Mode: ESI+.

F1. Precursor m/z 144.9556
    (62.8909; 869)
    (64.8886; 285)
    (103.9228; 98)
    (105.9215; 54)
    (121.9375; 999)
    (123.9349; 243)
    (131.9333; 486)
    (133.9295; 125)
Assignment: Likely inorganic or metal-containing ion. Elutes at 12.2 min.

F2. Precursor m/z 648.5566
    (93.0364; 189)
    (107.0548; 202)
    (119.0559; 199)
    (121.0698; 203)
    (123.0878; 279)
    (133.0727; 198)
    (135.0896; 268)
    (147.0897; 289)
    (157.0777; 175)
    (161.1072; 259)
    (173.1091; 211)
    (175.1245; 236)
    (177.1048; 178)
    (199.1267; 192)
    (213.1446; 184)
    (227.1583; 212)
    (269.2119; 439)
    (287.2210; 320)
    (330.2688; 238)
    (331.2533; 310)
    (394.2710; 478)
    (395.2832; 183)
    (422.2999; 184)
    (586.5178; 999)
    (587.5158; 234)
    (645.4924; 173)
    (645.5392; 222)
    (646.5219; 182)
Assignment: Low-mass fragments fit 161.1072 C10H13N2+. Elutes at 10.9 min.

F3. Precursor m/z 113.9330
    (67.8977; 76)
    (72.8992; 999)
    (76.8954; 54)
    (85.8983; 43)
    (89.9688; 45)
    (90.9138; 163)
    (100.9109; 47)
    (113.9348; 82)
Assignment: Likely inorganic or metal-containing ion. Elutes at 12.5 min.

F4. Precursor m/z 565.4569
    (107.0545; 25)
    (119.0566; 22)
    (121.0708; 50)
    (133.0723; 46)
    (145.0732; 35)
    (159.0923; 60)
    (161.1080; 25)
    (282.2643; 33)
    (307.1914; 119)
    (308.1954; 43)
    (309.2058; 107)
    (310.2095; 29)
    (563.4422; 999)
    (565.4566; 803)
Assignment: Tentative formulas, best first: C33H61N2O5+ (41% of fragment height). Elutes at 11.3 min.

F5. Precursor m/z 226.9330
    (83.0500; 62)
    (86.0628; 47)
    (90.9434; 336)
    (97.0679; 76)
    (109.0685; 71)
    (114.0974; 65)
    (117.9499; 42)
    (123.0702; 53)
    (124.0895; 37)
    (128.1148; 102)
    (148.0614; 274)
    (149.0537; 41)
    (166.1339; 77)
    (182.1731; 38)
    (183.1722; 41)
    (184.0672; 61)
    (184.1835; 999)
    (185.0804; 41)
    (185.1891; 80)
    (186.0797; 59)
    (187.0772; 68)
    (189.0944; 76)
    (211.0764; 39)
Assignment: Likely inorganic or metal-containing ion. A better scan would help confirm this. Elutes at 12.2 min.

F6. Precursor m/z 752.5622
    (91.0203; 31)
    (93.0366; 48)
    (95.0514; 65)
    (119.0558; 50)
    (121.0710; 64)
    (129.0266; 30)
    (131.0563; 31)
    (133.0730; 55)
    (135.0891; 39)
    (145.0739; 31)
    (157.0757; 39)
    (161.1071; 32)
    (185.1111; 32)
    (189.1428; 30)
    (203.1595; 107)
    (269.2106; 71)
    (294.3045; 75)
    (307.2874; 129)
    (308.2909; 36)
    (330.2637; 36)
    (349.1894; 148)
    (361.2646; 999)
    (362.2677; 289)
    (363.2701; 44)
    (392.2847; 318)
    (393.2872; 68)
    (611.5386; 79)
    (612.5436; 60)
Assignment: A weak lead: PE O-38:5, C43H78NO7P, [M+H]+. A better scan would help confirm this. Elutes at 12.1 min.
Assigned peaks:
611.5386: C41H71O3+
269.2106: C16H29O3+

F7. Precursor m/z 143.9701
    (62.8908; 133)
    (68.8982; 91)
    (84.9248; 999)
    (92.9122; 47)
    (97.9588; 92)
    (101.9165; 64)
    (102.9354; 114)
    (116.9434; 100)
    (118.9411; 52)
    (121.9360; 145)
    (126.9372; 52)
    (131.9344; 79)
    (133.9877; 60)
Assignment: Likely inorganic or metal-containing ion. Elutes at 12.3 min.

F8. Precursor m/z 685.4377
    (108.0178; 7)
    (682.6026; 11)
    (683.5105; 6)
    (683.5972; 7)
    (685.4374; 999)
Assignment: Best ion formula, uncertain: C42H63NaO4P+. Another ion of the same compound would help confirm this. Elutes at 11.0 min.

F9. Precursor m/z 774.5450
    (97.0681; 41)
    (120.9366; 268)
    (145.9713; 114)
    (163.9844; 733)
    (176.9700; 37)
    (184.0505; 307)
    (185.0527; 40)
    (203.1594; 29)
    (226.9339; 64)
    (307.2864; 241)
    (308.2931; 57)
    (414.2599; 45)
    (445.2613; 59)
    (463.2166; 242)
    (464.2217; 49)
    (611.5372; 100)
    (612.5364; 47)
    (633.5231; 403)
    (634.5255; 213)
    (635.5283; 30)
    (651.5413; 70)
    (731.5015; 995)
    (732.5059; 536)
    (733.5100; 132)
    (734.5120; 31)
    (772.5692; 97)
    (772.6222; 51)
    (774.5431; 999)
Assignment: Best ion formula, uncertain: C43H78NNaO7P+. Another ion of the same compound would help confirm this. Elutes at 12.2 min.
Assigned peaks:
774.5431: C43H78NNaO7P+ precursor
732.5059: C41H74NaO7P+•
612.5364: C40H70NO3+
611.5372: C39H72NaO3+
308.2931: C18H39NNaO+

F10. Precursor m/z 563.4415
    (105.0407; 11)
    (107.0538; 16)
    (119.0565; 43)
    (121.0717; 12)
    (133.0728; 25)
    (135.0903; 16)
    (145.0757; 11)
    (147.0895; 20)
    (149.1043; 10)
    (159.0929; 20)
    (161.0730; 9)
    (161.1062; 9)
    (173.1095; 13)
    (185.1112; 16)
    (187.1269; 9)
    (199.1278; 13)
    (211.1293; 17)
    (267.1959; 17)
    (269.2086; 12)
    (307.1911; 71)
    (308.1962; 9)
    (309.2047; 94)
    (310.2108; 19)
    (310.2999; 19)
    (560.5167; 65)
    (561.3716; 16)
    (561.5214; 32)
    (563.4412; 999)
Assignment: Low-mass fragments fit 145.0757 C9H9N2+. Elutes at 11.4 min.

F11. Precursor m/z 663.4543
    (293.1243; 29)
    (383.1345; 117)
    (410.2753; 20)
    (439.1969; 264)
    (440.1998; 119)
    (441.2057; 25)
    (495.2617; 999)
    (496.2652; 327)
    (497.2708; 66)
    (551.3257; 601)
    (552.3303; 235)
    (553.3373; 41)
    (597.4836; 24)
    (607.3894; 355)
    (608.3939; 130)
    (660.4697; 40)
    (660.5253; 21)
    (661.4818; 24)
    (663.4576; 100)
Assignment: Ion formula C42H64O4P+; adduct and structure open. A better scan would help confirm this. Elutes at 11.0 min.

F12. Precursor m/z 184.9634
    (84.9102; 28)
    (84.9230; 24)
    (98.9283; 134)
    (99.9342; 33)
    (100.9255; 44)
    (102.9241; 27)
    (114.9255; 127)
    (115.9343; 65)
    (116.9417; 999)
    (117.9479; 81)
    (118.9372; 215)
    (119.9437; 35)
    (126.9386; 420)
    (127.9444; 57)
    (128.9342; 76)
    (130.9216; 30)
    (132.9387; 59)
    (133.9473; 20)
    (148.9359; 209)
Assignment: Likely inorganic or metal-containing ion. Elutes at 12.3 min.

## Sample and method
Organism or sample type: Sarcophyton glaucum
Acquired on: maXis
Study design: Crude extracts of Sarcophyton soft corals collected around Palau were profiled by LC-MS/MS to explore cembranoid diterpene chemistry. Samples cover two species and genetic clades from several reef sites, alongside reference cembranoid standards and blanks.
Extract: dichloromethane-methanol (1:1)
Latitude and longitude as deposited: 7.18 N, 134.36 E
Material: soft coral crude extract
Method: C18 reverse phase, ESI positive, maXis
Strain: S. glaucum clade F
Setting: Wonder Channel
Data set: Sarcophyton coral samples from Palau
Tags: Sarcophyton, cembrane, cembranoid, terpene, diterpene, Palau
